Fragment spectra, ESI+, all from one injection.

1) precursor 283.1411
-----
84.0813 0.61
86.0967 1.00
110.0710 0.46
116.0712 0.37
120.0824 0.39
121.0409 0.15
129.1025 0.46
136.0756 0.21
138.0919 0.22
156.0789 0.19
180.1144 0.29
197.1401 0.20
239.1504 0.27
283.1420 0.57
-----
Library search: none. Formula candidates: C12H19N4O4+ (score 0.21, explains 83%). Neutral losses: CO2 to 239.1504, C3H2O3 to 197.1401. By mass alone: 116.0712 C5H10NO2+, 110.0710 C5H8N3+, 86.0967 C5H12N+, 84.0813 C5H10N+. Retention time: 137 s.

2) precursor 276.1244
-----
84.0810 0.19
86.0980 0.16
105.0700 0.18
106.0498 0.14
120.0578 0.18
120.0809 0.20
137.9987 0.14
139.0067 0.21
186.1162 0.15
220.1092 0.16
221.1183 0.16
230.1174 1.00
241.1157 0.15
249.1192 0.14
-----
Ion C15H18NO4+, likely [M+H]+ of C15H17NO4; structure open. Retention time: 184 s.

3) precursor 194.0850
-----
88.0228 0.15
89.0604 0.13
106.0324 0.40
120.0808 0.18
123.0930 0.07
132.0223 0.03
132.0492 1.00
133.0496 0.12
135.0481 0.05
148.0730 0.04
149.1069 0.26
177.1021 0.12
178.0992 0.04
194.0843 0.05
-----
Ion formula probably C7H16NO3S+. Estimated probability 0.58. Retention time: 154 s.

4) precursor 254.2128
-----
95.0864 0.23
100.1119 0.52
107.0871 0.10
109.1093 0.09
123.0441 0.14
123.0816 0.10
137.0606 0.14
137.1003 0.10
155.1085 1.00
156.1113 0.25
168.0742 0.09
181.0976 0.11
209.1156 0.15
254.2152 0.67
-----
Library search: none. No confident formula. By mass alone: 123.0816 C8H11O+, 100.1119 C6H14N+, 95.0864 C7H11+. Retention time: 240 s.

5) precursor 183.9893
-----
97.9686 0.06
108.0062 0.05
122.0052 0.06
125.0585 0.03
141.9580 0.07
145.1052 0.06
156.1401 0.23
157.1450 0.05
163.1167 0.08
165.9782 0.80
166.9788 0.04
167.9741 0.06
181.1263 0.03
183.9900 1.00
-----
Ion formula probably C7H6NOS2+. The call may need more than this one scan. Estimated probability 0.79. Retention time: 185 s.
Candidates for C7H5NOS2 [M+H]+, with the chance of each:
  42% 2-hydroxysulfanyl-1,3-benzothiazole, OSc1nc2ccccc2s1
  58% none of these

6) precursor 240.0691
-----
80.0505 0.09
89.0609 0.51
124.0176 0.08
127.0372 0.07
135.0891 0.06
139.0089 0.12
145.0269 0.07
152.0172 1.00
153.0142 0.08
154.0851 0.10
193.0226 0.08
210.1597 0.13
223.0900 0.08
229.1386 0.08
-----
Ion formula probably C11H14NO3S+. Estimated probability 0.60. Retention time: 182 s.

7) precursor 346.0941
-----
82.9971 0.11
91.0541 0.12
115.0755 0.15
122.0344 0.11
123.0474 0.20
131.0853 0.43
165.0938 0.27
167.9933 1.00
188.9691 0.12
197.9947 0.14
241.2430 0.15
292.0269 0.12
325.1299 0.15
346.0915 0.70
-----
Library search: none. No confident formula. By mass alone: 131.0853 C10H11+, 91.0541 C7H7+. Retention time: 319 s.

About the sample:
Acquired on: maXis
Sample: run type: blank; method: maXis
Title: UCSF E lenta cultures of 30 isolates
